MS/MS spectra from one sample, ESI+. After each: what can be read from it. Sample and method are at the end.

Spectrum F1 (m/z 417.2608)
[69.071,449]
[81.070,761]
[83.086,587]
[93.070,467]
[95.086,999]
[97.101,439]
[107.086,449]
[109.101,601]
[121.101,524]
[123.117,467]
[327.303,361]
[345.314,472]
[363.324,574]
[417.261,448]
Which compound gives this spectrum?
Small ions: 123.117 C9H15+, 109.101 C8H13+, 107.086 C8H11+, 97.101 C7H13+, 95.086 C7H11+. RT 57.0 min.

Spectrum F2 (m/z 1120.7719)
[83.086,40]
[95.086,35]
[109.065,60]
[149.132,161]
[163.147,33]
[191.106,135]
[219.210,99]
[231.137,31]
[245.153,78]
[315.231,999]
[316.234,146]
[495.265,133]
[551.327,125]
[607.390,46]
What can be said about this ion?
Small ions: 149.132 C11H17+, 109.065 C7H9O+. RT 57.0 min.

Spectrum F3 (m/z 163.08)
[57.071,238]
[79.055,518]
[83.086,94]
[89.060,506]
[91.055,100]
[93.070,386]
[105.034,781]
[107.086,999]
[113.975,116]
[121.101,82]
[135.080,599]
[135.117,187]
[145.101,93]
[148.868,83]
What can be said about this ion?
Small ions: 89.060 C4H9O2+. Possible markers: 89.060 (polyethylene glycol unit). RT 56.8 min.

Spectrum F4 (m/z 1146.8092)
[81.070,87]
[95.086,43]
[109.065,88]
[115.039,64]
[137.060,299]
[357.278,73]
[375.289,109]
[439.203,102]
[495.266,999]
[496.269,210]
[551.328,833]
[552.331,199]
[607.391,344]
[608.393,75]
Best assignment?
Small ions: 137.060 C8H9O2+, 115.039 C5H7O3+, 109.065 C7H9O+. RT 57.1 min.

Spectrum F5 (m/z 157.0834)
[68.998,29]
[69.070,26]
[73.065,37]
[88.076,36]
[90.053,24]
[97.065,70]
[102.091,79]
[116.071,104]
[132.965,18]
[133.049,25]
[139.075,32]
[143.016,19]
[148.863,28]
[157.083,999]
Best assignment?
Small ions: 116.071 C5H10NO2+, 88.076 C4H10NO+. RT 57.2 min.

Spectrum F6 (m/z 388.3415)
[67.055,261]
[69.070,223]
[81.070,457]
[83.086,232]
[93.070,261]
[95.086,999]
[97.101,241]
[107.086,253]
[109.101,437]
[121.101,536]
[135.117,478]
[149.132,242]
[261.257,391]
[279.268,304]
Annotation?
Small ions: 149.132 C11H17+, 135.117 C10H15+, 109.101 C8H13+, 107.086 C8H11+, 97.101 C7H13+, 95.086 C7H11+, 93.070 C7H9+. RT 57.0 min.

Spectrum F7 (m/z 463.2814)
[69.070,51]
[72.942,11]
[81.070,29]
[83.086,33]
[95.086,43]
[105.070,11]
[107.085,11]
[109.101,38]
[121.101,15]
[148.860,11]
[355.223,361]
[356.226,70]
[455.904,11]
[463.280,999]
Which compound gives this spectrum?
Small ions: 109.101 C8H13+, 95.086 C7H11+, 83.086 C6H11+, 81.070 C6H9+. RT 57.3 min.

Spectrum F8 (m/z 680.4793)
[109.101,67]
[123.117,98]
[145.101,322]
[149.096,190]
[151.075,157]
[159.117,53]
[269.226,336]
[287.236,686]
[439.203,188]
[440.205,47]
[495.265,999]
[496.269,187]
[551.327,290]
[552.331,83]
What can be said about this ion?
Small ions: 159.117 C12H15+, 151.075 C9H11O2+, 149.096 C10H13O+, 145.101 C11H13+, 123.117 C9H15+, 109.101 C8H13+. RT 56.8 min.

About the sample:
Sample origin: Aspergillus wentii
Instrument: Q Exactive
Data set: FAC-MS A terreus
Keywords: FAC-MS
Accession: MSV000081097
